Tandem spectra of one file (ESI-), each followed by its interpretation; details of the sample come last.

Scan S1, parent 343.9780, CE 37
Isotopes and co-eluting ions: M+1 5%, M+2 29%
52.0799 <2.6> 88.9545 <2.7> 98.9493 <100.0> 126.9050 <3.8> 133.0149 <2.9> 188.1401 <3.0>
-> Likely inorganic or metal-containing ion. Estimated probability 0.65. Observed at 1457 s.

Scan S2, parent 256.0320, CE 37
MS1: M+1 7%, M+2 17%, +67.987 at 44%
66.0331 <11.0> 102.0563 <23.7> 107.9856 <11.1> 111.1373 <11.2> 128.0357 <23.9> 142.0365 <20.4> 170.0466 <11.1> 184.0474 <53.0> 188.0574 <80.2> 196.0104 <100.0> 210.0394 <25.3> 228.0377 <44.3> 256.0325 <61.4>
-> Mass differences fit CO to 228.0377, C2H4O2 to 196.0104. Candidate ion formulas, none certain: C7H14NO5S2- (83% of fragment height). The first would be C7H15NO5S2 as [M-H]-. Assuming C7H14NO5S2-: fragments: 228.0377 C6H14NO4S2-, 196.0104 C5H10NO3S2-, 188.0574 C7H10NO5-, 184.0474 C5H14NO2S2-, 170.0466 C7H8NO4-, 128.0357 C5H6NO3-, 102.0563 C4H8NO2-. Observed at 1458 s.

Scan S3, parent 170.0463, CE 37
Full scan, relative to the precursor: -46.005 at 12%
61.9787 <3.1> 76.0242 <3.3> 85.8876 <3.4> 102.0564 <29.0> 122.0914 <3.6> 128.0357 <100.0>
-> Best ion formula, uncertain: C7H8NO4-. Estimated probability 0.85. Observed at 1459 s.
Annotated peaks: 128.0357 = C5H6NO3- (loss of C2H2O)

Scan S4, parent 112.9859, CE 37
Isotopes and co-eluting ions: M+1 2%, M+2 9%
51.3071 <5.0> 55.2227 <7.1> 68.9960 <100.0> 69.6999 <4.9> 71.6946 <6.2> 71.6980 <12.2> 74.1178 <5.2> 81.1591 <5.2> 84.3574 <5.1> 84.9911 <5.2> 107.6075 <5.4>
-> Tentatively Trifluoroacetic acid, O=C(O)C(F)(F)F or a related isomer (C2HF3O2, [M-H]-). Class: Carboxylic acids and derivatives. Estimated probability 0.52. Observed at 1460 s.
Possible structures for C2HF3O2 [M-H]- (probability): Trifluoroacetic acid, O=C(O)C(F)(F)F (0.48) | something else (0.52)
Annotated peaks: 68.9960 = CF3- (loss of CO2) | 84.9911 = CF3O- (loss of CO)

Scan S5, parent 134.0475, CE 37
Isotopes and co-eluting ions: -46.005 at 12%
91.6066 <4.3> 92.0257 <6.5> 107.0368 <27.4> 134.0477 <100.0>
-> Composition C5H4N5-; not identified further. Estimated probability 1.00. Observed at 1460 s.
Annotated peaks: 92.0257 = C4H2N3- (loss of CH2N2) | 107.0368 = C4H3N4- (loss of HCN) | 134.0477 = C5H4N5- precursor

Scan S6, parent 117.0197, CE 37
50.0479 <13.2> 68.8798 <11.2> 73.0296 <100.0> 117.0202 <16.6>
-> Likely formula C4H6O4 ([M-H]-, ion C4H5O4-). A better scan would help confirm this. Estimated probability 0.82. Observed at 1462 s.
Possible structures for C4H6O4 [M-H]- (probability): Succinic acid, O=C(O)CCC(=O)O (0.32) | something else (0.68)
Annotated peaks: 73.0296 = C3H5O2- (loss of CO2) | 117.0202 = C4H5O4- precursor

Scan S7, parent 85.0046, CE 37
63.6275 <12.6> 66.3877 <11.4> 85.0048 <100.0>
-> Composition C2HN2O2-; not identified further. A better scan would help confirm this. Observed at 1463 s.

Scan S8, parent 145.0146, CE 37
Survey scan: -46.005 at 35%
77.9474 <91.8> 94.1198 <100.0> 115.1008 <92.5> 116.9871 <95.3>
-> Best ion formula, uncertain: C5H5O5-. Some main peaks are unassigned, so the spectrum may be mixed. Observed at 1464 s.

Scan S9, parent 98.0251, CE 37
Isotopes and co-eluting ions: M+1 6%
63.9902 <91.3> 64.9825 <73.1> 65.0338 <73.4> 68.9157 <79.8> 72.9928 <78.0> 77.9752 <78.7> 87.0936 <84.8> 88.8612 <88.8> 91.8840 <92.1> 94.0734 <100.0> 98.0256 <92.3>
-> Best ion formula, uncertain: C4H4NO2-. Some main peaks are unassigned, so the spectrum may be mixed. Observed at 1466 s.

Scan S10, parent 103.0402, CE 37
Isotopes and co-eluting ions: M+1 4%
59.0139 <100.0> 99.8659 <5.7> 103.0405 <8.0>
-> Composition C4H7O3-; not identified further. A better scan would help confirm this. Estimated probability 0.98. Observed at 1468 s.
Annotated peaks: 59.0139 = C2H3O2- (loss of C2H4O) | 103.0405 = C4H7O3- precursor

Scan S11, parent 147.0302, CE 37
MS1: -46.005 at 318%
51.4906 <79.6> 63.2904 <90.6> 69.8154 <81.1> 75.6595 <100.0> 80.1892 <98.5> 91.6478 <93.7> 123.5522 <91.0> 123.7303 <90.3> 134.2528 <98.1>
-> Composition C5H7O5-; not identified further. A better scan would help confirm this. Some main peaks are unassigned, so the spectrum may be mixed. Observed at 1468 s.

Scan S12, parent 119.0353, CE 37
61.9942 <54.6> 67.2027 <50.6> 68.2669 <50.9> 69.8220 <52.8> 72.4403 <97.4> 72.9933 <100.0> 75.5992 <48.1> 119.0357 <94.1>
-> Composition C4H7O4-; not identified further. A better scan would help confirm this. Some main peaks are unassigned, so the spectrum may be mixed. Observed at 1469 s.

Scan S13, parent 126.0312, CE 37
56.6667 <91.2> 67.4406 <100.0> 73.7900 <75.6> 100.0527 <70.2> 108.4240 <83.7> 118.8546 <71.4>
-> Best ion formula, uncertain: C4H4N3O2-. This ion alone may not settle the call. Some main peaks are unassigned, so the spectrum may be mixed. The spectrum may be mixed. Observed at 1469 s.

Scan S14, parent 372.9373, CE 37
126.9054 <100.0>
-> Likely inorganic or metal-containing ion. Estimated probability 0.65. Observed at 1472 s.

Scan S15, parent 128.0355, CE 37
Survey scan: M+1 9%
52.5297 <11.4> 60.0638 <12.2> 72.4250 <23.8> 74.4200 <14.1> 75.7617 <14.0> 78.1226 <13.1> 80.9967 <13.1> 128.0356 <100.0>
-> Composition C5H6NO3-; not identified further. This ion alone may not settle the call. Some main peaks are unassigned, so the spectrum may be mixed. Observed at 1473 s.

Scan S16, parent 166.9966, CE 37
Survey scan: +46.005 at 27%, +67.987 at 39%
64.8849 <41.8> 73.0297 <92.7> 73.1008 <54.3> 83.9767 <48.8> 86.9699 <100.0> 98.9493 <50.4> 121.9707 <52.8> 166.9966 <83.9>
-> Likely inorganic or metal-containing ion. Estimated probability 0.65. Observed at 1474 s.

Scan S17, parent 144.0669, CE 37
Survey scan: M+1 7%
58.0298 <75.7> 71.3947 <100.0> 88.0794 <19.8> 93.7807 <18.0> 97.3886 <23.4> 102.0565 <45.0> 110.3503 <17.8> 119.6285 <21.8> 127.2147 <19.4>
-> Composition C6H10NO3-; not identified further. Possibly formed in the source. Some main peaks are unassigned, so the spectrum may be mixed. Observed at 1477 s.

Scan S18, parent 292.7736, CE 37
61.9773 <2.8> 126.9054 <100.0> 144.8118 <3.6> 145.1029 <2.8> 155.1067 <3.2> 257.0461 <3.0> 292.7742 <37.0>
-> Likely inorganic or metal-containing ion. Estimated probability 0.65. Observed at 1477 s.

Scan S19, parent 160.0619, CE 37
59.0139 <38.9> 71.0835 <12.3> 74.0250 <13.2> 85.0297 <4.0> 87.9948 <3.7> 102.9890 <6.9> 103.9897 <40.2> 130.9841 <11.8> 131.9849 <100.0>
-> Unassigned. The spectrum may be mixed. Observed at 1478 s.

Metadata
Organism or sample type: Mus musculus
Instrument: Thermo Q Exactive Plus Orbitrap
Run details: treatment: 5 mM glutamine resupply after glutamine-free medium; genotype: wild type; material: primary hepatocytes; time: 60 min after glutamine; chromatography: Other; HILICpak VT50 2D column (150 mm x 2.0 mm, 5 µm particle size, Shodex, Japan)
Study: GLS2KO vs WT mouse hepatocytes
